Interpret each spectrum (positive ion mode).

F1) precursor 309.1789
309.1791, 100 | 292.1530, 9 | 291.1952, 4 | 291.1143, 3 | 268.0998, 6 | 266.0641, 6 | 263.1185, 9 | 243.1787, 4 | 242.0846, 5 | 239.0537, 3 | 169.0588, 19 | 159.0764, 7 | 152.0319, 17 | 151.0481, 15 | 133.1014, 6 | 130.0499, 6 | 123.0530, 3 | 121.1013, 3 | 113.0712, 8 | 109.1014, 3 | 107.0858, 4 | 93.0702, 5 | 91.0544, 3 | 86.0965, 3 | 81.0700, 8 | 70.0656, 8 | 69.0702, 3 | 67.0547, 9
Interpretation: Likely formula C14H26N2O4 ([M+Na]+, ion C14H26N2NaO4+). Confidence 0.76. It comes off at 250 s.
Ranked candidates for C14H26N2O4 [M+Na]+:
- 0.12 5-amino-2-(nonanoylamino)-5-oxopentanoic acid, CCCCCCCCC(=O)NC(CCC(N)=O)C(=O)O (in silico)
- 0.03 CC(C)CCCCCC(=O)NC(CCC(N)=O)C(=O)O (in silico)
- 0.85 other
Assigned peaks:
- m/z 309.1791 C14H26N2NaO4+ (precursor)
- m/z 292.1530 C14H23NNaO4+ (NH3 lost)
- m/z 169.0588 C5H10N2NaO3+ (C9H16O lost)
- m/z 159.0764 C6H11N2O3+ (C8H15NaO lost)
- m/z 152.0319 C5H7NNaO3+ (C9H19NO lost)
- m/z 151.0481 C5H8N2NaO2+ (C9H18O2 lost)
- m/z 133.1014 C10H13+ (C4H13N2NaO4 lost)
- m/z 130.0499 C5H8NO3+ (C9H18NNaO lost)
- m/z 123.0530 C4H8N2NaO+ (C10H18O3 lost)
- m/z 121.1013 C9H13+ (C5H13N2NaO4 lost)
- m/z 113.0712 C5H9N2O+ (C9H17NaO3 lost)
- m/z 109.1014 C8H13+
- m/z 107.0858 C8H11+
- m/z 93.0702 C7H9+
- m/z 91.0544 C7H7+
- m/z 86.0965 C5H12N+
- m/z 81.0700 C6H9+
- m/z 70.0656 C4H8N+
- m/z 69.0702 C5H9+
- m/z 67.0547 C5H7+

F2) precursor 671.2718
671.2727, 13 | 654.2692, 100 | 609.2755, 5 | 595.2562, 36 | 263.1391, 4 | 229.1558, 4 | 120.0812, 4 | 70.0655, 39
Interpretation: Ion formula probably C36H39N4O9+. Confidence 0.54. It comes off at 251 s.
Assigned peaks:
- m/z 671.2727 C36H39N4O9+ (precursor)
- m/z 654.2692 C36H38N4O8+•
- m/z 595.2562 C34H35N4O6+ (C2H4O3 lost)
- m/z 263.1391 C14H19N2O3+
- m/z 70.0655 C4H8N+

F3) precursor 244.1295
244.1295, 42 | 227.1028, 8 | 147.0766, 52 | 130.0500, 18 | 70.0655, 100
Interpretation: [M+H]+ of C10H17N3O4; probably Pro-Gln, NC(=O)CCC(NC(=O)C1CCCN1)C(=O)O or a near isomer. Likely class: Carboxylic acids and derivatives. Confidence 0.84. It comes off at 252 s.
Ranked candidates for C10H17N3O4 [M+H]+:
- 0.84 Pro-Gln, NC(=O)CCC(NC(=O)C1CCCN1)C(=O)O
- 0.16 other
Assigned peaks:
- m/z 244.1295 C10H18N3O4+ (precursor)
- m/z 227.1028 C10H15N2O4+ (NH3 lost)
- m/z 147.0766 C5H11N2O3+ (C5H7NO lost)
- m/z 130.0500 C5H8NO3+ (C5H10N2O lost)
- m/z 70.0655 C4H8N+ (C6H10N2O4 lost)

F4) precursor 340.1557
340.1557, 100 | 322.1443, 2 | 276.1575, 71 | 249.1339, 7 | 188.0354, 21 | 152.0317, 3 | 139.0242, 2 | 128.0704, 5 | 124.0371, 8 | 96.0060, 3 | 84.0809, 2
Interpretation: Ion formula probably C15H27NNaO4S+. This ion alone may not settle the call. Confidence 0.83. It comes off at 255 s.
Assigned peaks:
- m/z 340.1557 C15H27NNaO4S+ (precursor)
- m/z 276.1575 C14H23NNaO3+ (CH4OS lost)
- m/z 188.0354 C5H11NNaO3S+ (C10H16O lost)
- m/z 152.0317 C5H7NNaO3+ (C10H20OS lost)
- m/z 128.0704 C6H10NO2+
- m/z 124.0371 C4H7NNaO2+
- m/z 96.0060 C2H3NNaO2+

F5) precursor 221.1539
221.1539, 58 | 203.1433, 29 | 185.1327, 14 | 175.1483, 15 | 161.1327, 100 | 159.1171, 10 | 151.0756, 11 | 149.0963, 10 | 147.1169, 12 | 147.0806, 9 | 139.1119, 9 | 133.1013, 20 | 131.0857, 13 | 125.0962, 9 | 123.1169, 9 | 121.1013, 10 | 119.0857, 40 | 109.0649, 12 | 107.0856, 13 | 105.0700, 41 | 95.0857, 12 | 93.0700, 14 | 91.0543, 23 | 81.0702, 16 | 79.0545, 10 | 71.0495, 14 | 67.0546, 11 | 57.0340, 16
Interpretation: A weak lead: FA 14:3;O, C14H22O3, [M+H-H2O]+. Confidence 0.53. It comes off at 256 s.
Assigned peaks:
- m/z 221.1539 C14H21O2+ (precursor)
- m/z 203.1433 C14H19O+ (H2O lost)
- m/z 185.1327 C14H17+ (2 H2O lost)
- m/z 175.1483 C13H19+ (CH2O2 lost)
- m/z 161.1327 C12H17+ (C2H4O2 lost)
- m/z 159.1171 C12H15+ (C2H6O2 lost)
- m/z 151.0756 C9H11O2+ (C5H10 lost)
- m/z 149.0963 C10H13O+ (C4H8O lost)
- m/z 147.1169 C11H15+ (C3H6O2 lost)
- m/z 147.0806 C10H11O+ (C4H10O lost)
- m/z 139.1119 C9H15O+ (C5H6O lost)
- m/z 133.1013 C10H13+ (C4H8O2 lost)
- m/z 131.0857 C10H11+ (C4H10O2 lost)
- m/z 125.0962 C8H13O+ (C6H8O lost)
- m/z 123.1169 C9H15+ (C5H6O2 lost)
- m/z 121.1013 C9H13+ (C5H8O2 lost)
- m/z 119.0857 C9H11+ (C5H10O2 lost)
- m/z 109.0649 C7H9O+ (C7H12O lost)
- m/z 107.0856 C8H11+ (C6H10O2 lost)
- m/z 105.0700 C8H9+ (C6H12O2 lost)
- m/z 95.0857 C7H11+ (C7H10O2 lost)
- m/z 93.0700 C7H9+ (C7H12O2 lost)
- m/z 91.0543 C7H7+ (C7H14O2 lost)
- m/z 81.0702 C6H9+ (C8H12O2 lost)
- m/z 79.0545 C6H7+ (C8H14O2 lost)
- m/z 71.0495 C4H7O+ (C10H14O lost)
- m/z 67.0546 C5H7+ (C9H14O2 lost)
- m/z 57.0340 C3H5O+ (C11H16O lost)

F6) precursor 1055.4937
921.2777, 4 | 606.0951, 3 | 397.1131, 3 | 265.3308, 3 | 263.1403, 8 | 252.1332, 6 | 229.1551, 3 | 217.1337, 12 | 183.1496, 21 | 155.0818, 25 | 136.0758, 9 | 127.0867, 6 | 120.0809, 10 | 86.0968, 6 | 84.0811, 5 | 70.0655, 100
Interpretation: Low-mass fragments fit 155.0818 C7H11N2O2+, 136.0758 C8H10NO+, 127.0867 C6H11N2O+, 120.0809 C8H10N+, 86.0968 C5H12N+, 84.0811 C5H10N+, 70.0655 C4H8N+. It comes off at 257 s.

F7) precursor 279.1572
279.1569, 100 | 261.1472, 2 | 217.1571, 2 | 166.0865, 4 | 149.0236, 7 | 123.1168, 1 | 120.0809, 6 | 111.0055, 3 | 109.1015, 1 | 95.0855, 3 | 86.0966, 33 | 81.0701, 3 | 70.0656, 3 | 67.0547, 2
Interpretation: Low-mass fragments fit 120.0809 C8H10N+, 95.0855 C7H11+, 86.0966 C5H12N+, 81.0701 C6H9+, 70.0656 C4H8N+. Ranked ion formulas (unconfirmed): C10H24N4O3P+ 0.34. It comes off at 257 s.

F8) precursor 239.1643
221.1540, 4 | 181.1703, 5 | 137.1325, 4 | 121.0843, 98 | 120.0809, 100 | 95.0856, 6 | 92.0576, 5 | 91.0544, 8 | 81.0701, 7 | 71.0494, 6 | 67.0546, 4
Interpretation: Low-mass fragments fit 95.0856 C7H11+, 91.0544 C7H7+, 81.0701 C6H9+, 71.0494 C4H7O+. It comes off at 258 s.

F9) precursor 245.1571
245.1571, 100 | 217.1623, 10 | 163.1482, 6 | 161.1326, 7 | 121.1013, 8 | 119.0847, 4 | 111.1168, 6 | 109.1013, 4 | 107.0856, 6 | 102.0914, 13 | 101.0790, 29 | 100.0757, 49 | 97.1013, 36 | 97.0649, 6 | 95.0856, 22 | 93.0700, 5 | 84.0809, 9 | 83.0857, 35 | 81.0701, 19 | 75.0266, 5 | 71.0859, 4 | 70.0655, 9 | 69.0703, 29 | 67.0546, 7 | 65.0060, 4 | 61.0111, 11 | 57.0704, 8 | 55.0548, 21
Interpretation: Losses from the precursor: CO to 217.1623. Low-mass fragments fit 111.1168 C8H15+, 109.1013 C8H13+, 102.0914 C5H12NO+, 97.1013 C7H13+, 97.0649 C6H9O+, 95.0856 C7H11+, 83.0857 C6H11+, 81.0701 C6H9+, 71.0859 C5H11+, 69.0703 C5H9+, 67.0546 C5H7+, 57.0704 C4H9+, 55.0548 C4H7+. It comes off at 262 s.

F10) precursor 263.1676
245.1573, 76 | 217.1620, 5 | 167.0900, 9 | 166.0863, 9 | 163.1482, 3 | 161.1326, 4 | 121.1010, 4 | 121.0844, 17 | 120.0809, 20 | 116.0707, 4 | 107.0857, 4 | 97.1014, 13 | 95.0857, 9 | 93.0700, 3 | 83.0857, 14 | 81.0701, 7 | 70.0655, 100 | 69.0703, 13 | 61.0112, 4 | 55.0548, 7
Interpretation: Losses from the precursor: H2O to 245.1573. Low-mass fragments fit 97.1014 C7H13+, 83.0857 C6H11+, 69.0703 C5H9+, 55.0548 C4H7+. It comes off at 263 s.

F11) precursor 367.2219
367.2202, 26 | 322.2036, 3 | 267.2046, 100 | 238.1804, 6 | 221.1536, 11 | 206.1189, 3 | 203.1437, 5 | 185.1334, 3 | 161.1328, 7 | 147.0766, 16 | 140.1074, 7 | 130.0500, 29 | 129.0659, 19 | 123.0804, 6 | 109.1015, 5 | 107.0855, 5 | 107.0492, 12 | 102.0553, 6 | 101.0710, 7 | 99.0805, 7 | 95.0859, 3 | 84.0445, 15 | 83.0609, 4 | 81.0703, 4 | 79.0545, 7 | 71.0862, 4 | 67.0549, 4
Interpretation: Ion formula probably C19H31N2O5+. A better scan would help confirm this. Confidence 0.58. It comes off at 264 s.
Assigned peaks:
- m/z 367.2202 C19H31N2O5+ (precursor)
- m/z 238.1804 C14H24NO2+ (C5H7NO3 lost)
- m/z 221.1536 C14H21O2+ (C5H10N2O3 lost)
- m/z 203.1437 C14H19O+ (C5H12N2O4 lost)
- m/z 161.1328 C12H17+
- m/z 147.0766 C5H11N2O3+
- m/z 140.1074 C8H14NO+
- m/z 130.0500 C5H8NO3+
- m/z 129.0659 C5H9N2O2+
- m/z 123.0804 C8H11O+
- m/z 109.1015 C8H13+
- m/z 107.0855 C8H11+
- m/z 107.0492 C7H7O+
- m/z 102.0553 C4H8NO2+
- m/z 101.0710 C4H9N2O+
- m/z 99.0805 C6H11O+
- m/z 84.0445 C4H6NO+
- m/z 83.0609 C4H7N2+
- m/z 79.0545 C6H7+

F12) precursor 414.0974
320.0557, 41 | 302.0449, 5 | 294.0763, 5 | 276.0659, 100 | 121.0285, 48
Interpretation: The ion is C24H16NO6+. A better scan would help confirm this. Confidence 0.93. It comes off at 268 s.
Assigned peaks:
- m/z 320.0557 C18H10NO5+ (C6H6O lost)
- m/z 294.0763 C17H12NO4+ (C7H4O2 lost)
- m/z 276.0659 C17H10NO3+ (C7H6O3 lost)
- m/z 121.0285 C7H5O2+

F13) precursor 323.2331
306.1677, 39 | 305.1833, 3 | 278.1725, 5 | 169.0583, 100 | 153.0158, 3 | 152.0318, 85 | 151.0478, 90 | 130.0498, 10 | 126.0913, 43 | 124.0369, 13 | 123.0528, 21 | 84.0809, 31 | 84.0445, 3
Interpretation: The ion is C18H31N2O3+. This ion alone may not settle the call. It comes off at 270 s.

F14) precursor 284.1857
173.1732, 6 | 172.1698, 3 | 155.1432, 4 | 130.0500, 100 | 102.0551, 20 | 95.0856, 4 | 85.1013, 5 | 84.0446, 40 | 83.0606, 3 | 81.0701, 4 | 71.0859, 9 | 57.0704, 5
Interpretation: Likely Glu-C10:0, CCCCCCCCCC(=O)NC(CCC(=O)O)C(=O)O (C15H27NO5, [M+H-H2O]+). Likely class: Carboxylic acids and derivatives. Confidence 0.90. It comes off at 272 s.
Ranked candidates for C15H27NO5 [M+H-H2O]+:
- 0.90 Glu-C10:0, CCCCCCCCCC(=O)NC(CCC(=O)O)C(=O)O
- 0.10 other
Assigned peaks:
- m/z 155.1432 C10H19O+ (C5H7NO3 lost)
- m/z 130.0500 C5H8NO3+ (C10H18O lost)
- m/z 102.0551 C4H8NO2+ (C11H18O2 lost)
- m/z 85.1013 C6H13+ (C9H13NO4 lost)
- m/z 84.0446 C4H6NO+
- m/z 71.0859 C5H11+
- m/z 57.0704 C4H9+

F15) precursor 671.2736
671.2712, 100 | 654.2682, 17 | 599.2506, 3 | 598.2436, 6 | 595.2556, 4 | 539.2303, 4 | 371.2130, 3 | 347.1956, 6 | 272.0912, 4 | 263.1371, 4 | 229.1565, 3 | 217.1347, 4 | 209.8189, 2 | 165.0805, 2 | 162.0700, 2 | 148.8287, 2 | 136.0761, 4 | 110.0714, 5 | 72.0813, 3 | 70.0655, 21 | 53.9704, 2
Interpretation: Losses from the precursor: C5H8O4 to 539.2303. Low-mass fragments fit 136.0761 C8H10NO+, 110.0714 C5H8N3+, 72.0813 C4H10N+, 70.0655 C4H8N+. It comes off at 275 s.

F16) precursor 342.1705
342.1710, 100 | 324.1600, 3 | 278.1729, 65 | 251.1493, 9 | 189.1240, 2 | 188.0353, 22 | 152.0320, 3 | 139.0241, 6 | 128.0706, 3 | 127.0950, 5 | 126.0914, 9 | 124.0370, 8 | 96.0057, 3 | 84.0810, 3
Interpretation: Likely formula C15H29NO4S ([M+Na]+, ion C15H29NNaO4S+). This ion alone may not settle the call. Confidence 0.74. It comes off at 276 s.
Assigned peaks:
- m/z 342.1710 C15H29NNaO4S+ (precursor)
- m/z 324.1600 C15H27NNaO3S+ (H2O lost)
- m/z 278.1729 C14H25NNaO3+ (CH4OS lost)
- m/z 152.0320 C5H7NNaO3+ (C10H22OS lost)
- m/z 126.0914 C7H12NO+
- m/z 124.0370 C4H7NNaO2+
- m/z 96.0057 C2H3NNaO2+
- m/z 84.0810 C5H10N+

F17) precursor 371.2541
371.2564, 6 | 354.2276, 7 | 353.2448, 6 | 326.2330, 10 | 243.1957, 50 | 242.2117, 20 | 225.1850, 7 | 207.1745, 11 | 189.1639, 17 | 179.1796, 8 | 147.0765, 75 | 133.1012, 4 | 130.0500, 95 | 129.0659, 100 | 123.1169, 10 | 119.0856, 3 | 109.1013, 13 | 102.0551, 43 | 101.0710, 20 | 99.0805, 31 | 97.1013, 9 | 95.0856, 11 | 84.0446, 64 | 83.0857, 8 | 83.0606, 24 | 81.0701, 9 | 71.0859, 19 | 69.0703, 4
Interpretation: Likely formula C19H34N2O5 ([M+H]+, ion C19H35N2O5+). Likely class: Carboxylic acids and derivatives. Confidence 0.85. It comes off at 276 s.
Ranked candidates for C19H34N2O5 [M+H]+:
- 0.11 CCCCCC(=O)CCCCCCCC(=O)NC(CCC(N)=O)C(=O)O (in silico)
- 0.03 CCCCC(=O)CCCCCCCCC(=O)NC(CCC(N)=O)C(=O)O (in silico)
- 0.86 other
Assigned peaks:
- m/z 371.2564 C19H35N2O5+ (precursor)
- m/z 354.2276 C19H32NO5+ (NH3 lost)
- m/z 353.2448 C19H33N2O4+ (H2O lost)
- m/z 326.2330 C18H32NO4+ (CH3NO lost)
- m/z 243.1957 C14H27O3+ (C5H8N2O2 lost)
- m/z 242.2117 C14H28NO2+ (C5H7NO3 lost)
- m/z 225.1850 C14H25O2+ (C5H10N2O3 lost)
- m/z 207.1745 C14H23O+ (C5H12N2O4 lost)
- m/z 189.1639 C14H21+ (C5H14N2O5 lost)
- m/z 179.1796 C13H23+ (C6H12N2O5 lost)
- m/z 147.0765 C5H11N2O3+
- m/z 133.1012 C10H13+
- m/z 130.0500 C5H8NO3+
- m/z 129.0659 C5H9N2O2+
- m/z 123.1169 C9H15+
- m/z 109.1013 C8H13+
- m/z 102.0551 C4H8NO2+
- m/z 101.0710 C4H9N2O+
- m/z 99.0805 C6H11O+
- m/z 97.1013 C7H13+
- m/z 95.0856 C7H11+
- m/z 84.0446 C4H6NO+
- m/z 83.0857 C6H11+
- m/z 83.0606 C4H7N2+
- m/z 81.0701 C6H9+
- m/z 71.0859 C5H11+

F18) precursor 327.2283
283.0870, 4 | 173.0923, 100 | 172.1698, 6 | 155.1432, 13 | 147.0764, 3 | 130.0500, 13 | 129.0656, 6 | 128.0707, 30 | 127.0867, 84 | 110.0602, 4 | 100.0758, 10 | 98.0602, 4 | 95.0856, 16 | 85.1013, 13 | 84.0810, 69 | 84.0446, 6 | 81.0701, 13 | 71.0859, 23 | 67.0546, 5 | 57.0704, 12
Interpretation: Ion formula probably C17H31N2O4+. Confidence 0.53. It comes off at 281 s.
Assigned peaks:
- m/z 173.0923 C7H13N2O3+ (C10H18O lost)
- m/z 172.1698 C10H22NO+ (C7H9NO3 lost)
- m/z 155.1432 C10H19O+ (C7H12N2O3 lost)
- m/z 130.0500 C5H8NO3+ (C12H23NO lost)
- m/z 129.0656 C5H9N2O2+ (C12H22O2 lost)
- m/z 128.0707 C6H10NO2+ (C11H21NO2 lost)
- m/z 127.0867 C6H11N2O+
- m/z 110.0602 C6H8NO+
- m/z 100.0758 C5H10NO+
- m/z 95.0856 C7H11+
- m/z 85.1013 C6H13+
- m/z 84.0810 C5H10N+
- m/z 84.0446 C4H6NO+
- m/z 81.0701 C6H9+
- m/z 71.0859 C5H11+
- m/z 67.0546 C5H7+
- m/z 57.0704 C4H9+

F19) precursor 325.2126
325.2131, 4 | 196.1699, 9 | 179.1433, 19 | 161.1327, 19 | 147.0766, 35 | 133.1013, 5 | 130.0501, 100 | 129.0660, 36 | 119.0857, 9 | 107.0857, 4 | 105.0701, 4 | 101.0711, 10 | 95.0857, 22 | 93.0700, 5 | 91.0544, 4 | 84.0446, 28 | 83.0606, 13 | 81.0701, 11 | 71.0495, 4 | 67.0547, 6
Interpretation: Likely formula C17H28N2O4 ([M+H]+, ion C17H29N2O4+). Likely class: Carboxylic acids and derivatives. Confidence 0.86. It comes off at 282 s.
Assigned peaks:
- m/z 325.2131 C17H29N2O4+ (precursor)
- m/z 196.1699 C12H22NO+ (C5H7NO3 lost)
- m/z 179.1433 C12H19O+ (C5H10N2O3 lost)
- m/z 161.1327 C12H17+ (C5H12N2O4 lost)
- m/z 147.0766 C5H11N2O3+ (C12H18O lost)
- m/z 133.1013 C10H13+ (C7H16N2O4 lost)
- m/z 130.0501 C5H8NO3+ (C12H21NO lost)
- m/z 129.0660 C5H9N2O2+ (C12H20O2 lost)
- m/z 119.0857 C9H11+
- m/z 105.0701 C8H9+
- m/z 101.0711 C4H9N2O+
- m/z 95.0857 C7H11+
- m/z 93.0700 C7H9+
- m/z 84.0446 C4H6NO+
- m/z 83.0606 C4H7N2+
- m/z 81.0701 C6H9+
- m/z 71.0495 C4H7O+
- m/z 67.0547 C5H7+

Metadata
Organism listed for the study: Bacteria
Instrument: Q Exactive
Strain: JB182
Dataset: Cheese culture extracts 20190516
